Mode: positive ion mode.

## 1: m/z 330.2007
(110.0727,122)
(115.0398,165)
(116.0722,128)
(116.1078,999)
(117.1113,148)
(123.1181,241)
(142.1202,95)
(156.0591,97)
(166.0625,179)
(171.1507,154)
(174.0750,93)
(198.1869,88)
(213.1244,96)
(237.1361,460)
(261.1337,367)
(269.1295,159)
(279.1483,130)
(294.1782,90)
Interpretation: By mass alone: 116.1078 C6H14NO+, 115.0398 C5H7O3+. Retention 165 s.

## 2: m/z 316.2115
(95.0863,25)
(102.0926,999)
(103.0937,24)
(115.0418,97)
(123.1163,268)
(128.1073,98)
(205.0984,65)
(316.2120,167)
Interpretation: The ion is C16H30NO5+. A better scan would help confirm this. Retention 140 s.

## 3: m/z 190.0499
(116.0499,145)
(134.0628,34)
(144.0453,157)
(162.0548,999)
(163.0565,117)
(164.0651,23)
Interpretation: Losses from the precursor: CO to 162.0548, CH2O2 to 144.0453, C2H2O3 to 116.0499. Formula candidates: C10H8NO3+ 0.96. If right, neutral C10H7NO3, [M+H]+. Assuming C10H8NO3+: peaks explained: 162.0548 C9H8NO2+, 144.0453 C9H6NO+, 116.0499 C8H6N+. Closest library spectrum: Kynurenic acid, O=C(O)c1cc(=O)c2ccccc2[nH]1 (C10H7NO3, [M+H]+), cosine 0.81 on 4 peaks; too weak to name it. Retention 77 s.

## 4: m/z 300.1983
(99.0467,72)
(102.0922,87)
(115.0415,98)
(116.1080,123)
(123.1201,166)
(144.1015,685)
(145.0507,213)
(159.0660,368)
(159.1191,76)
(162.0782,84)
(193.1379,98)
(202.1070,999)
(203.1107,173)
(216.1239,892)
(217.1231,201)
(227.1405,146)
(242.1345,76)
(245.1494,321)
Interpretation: By mass alone: 116.1080 C6H14NO+, 102.0922 C5H12NO+. Retention 169 s.

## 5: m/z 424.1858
(151.0338,21)
(151.0490,20)
(152.0476,22)
(157.0344,17)
(166.0522,28)
(178.0185,17)
(178.0497,341) C9H8NO3+
(179.0547,31)
(204.0892,35) C11H12N2O2+•
(205.0976,77) C11H13N2O2+
(218.1414,18)
(220.0979,352) C12H14NO3+
(221.1033,44)
(237.0620,16)
(239.0868,21)
(245.0951,27)
(331.2180,18)
(424.1857,999) C23H26N3O5+ (precursor)
Interpretation: Ion C23H26N3O5+, likely [M+H]+ of C23H25N3O5; structure open. Retention 175 s.

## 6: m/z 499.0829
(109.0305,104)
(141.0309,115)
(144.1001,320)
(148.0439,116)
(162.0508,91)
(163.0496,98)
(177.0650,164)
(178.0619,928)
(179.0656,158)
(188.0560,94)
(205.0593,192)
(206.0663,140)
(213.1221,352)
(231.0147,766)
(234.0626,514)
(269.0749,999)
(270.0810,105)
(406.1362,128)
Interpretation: Likely calcium adduct ion: CaC16H24N2O12Na+. Retention 182 s.

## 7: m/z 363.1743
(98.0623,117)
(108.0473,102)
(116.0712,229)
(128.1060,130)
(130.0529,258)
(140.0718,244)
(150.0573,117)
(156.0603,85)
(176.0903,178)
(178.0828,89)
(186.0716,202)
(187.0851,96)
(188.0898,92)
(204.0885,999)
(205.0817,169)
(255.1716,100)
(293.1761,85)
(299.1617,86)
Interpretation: Ion formula probably C15H27N2O8+. A better scan would help confirm this. Retention 155 s.

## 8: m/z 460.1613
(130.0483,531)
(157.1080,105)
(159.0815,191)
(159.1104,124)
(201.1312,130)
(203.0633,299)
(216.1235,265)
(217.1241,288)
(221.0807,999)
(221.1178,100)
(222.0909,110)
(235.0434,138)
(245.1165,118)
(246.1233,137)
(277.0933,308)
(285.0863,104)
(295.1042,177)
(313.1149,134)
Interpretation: By mass alone: 157.1080 C6H13N4O+. Retention 170 s.

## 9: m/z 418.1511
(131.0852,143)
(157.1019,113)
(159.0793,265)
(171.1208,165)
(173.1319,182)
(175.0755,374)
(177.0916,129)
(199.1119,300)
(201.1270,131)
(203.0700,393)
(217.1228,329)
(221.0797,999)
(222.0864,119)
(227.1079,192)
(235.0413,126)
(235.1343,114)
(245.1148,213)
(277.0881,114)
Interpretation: By mass alone: 157.1019 C12H13+, 131.0852 C10H11+. Retention 141 s.

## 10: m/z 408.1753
(152.1079,420) C9H14NO+
(153.1115,38)
(164.0323,22)
(166.0504,999) C8H8NO3+
(167.0531,111)
(198.1114,21)
(204.0656,274) C11H10NO3+
(205.0720,55) C8H13O6+
(232.0603,75) C12H10NO4+ (C7H16N2O3 lost)
(249.0851,29)
(277.0856,22)
(317.1440,26)
(345.1475,35)
(376.1969,20)
Interpretation: Ion formula probably C19H26N3O7+. Retention 186 s.

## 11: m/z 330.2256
(110.0696,83)
(115.0377,121)
(116.1068,999) C6H14NO+
(117.1010,72)
(123.1163,317) C9H15+
(124.1139,57)
(135.0548,61)
(142.1222,192) C8H16NO+ (C9H16O4 lost)
(166.0563,83)
(178.0513,67)
(198.1882,62)
(202.1066,65) C9H16NO4+ (C8H16O lost)
(209.1413,65)
(233.1396,108) C11H21O5+ (C6H11N lost)
(237.1343,173)
(261.1331,89)
(284.0887,203)
(330.2231,157)
Interpretation: Ion C17H32NO5+, likely [M+H]+ of C17H31NO5; structure open. A better scan would help confirm this. Retention 167 s.

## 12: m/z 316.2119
(99.0456,75)
(102.0914,407) C5H12NO+
(114.0519,79)
(115.0408,101)
(116.1087,68)
(123.1183,254)
(134.0921,79)
(144.0632,71)
(145.1025,98)
(159.0659,577) C7H11O4+ (C9H19NO lost)
(163.1093,96)
(176.0878,256)
(189.0727,71)
(216.1234,999) C10H18NO4+ (C6H12O lost)
(217.1297,184)
(260.0579,67)
(284.1285,68)
(316.2107,310) C16H30NO5+ (precursor)
Interpretation: Tentatively COC(=O)CCC(=O)OCCN1C(C)(C)CC(O)CC1(C)C (C16H29NO5, [M+H]+). Likely class: Fatty Acyls. A better scan would help confirm this. Retention 90 s.
Candidates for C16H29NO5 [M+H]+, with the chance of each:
- COC(=O)CCC(=O)OCCN1C(C)(C)CC(O)CC1(C)C 0.67
- C=C(CC(=O)OC)OOCCN1C(C)(C)CC(O)CC1(C)C 0.03
- none of these 0.30

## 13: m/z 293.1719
(98.0608,11)
(102.0941,21)
(128.0293,10)
(145.0487,17)
(148.0452,11)
(157.1076,16)
(166.0203,10)
(192.1003,11)
(199.1243,10)
(202.1056,15)
(205.0905,10)
(214.9187,10)
(231.1364,11) C13H20NaO2+ (C2H6O2 lost)
(246.2013,10)
(274.1114,18)
(275.1625,173) C15H24NaO3+ (H2O lost)
(276.1687,27)
(293.1735,999) C15H26NaO4+ (precursor)
Interpretation: Ion formula probably C15H26NaO4+. Retention 168 s.

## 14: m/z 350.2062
(123.1164,180) C9H15+
(140.1471,37)
(143.0956,98)
(145.0504,245) C6H9O4+
(157.1319,62)
(159.0662,86) C7H11O4+ (C11H17N3 lost)
(162.0750,88)
(190.0512,41) C10H8NO3+ (C8H20N2O lost)
(202.1069,999) C9H16NO4+ (C9H12N2 lost)
(203.1096,102)
(216.1250,366) C13H16N2O+•
(217.1257,51)
(222.0461,31)
(227.1432,36)
(228.1256,95)
(245.1519,101) C14H19N3O+•
(324.2179,89)
(348.2048,46)
Interpretation: Ion formula probably C18H28N3O4+. A better scan would help confirm this. Retention 185 s.

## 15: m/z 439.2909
(108.0462,44)
(116.0704,75) C5H10NO2+
(164.0376,98)
(168.0793,48)
(174.0857,59)
(199.0972,48)
(199.1783,102)
(200.1718,46)
(213.1241,999) C10H17N2O3+
(214.1223,128) C14H16NO+
(218.0826,103) C12H12NO3+
(236.0567,56) C11H10NO5+
(247.0773,56)
(266.0828,223)
(305.1901,57)
(357.1730,168)
(396.0215,48)
(437.2310,247)
Interpretation: Ion formula probably C22H39N4O5+. Retention 172 s.
Candidates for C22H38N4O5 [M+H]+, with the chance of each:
- CCC(C)C(N)C(=O)NC(CC(C)C)C(=O)N1CCCC1C(=O)N1CCCC1C(=O)O 0.20
- CCC(C)C(NC(=O)C(N)CC(C)C)C(=O)N1CCCC1C(=O)N1CCCC1C(=O)O (in silico) 0.03
- CCC(C)C(N)C(=O)NC(C(=O)N1CCCC1C(=O)N1CCCC1C(=O)O)C(C)CC (in silico) 0.03
- none of these 0.74

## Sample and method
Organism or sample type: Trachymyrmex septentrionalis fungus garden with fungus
Instrument: maXis
Extract: dichloromethane-methanol 2:1
Strain: JKS1884
Method: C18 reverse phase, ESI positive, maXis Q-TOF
Material: fungus garden
Data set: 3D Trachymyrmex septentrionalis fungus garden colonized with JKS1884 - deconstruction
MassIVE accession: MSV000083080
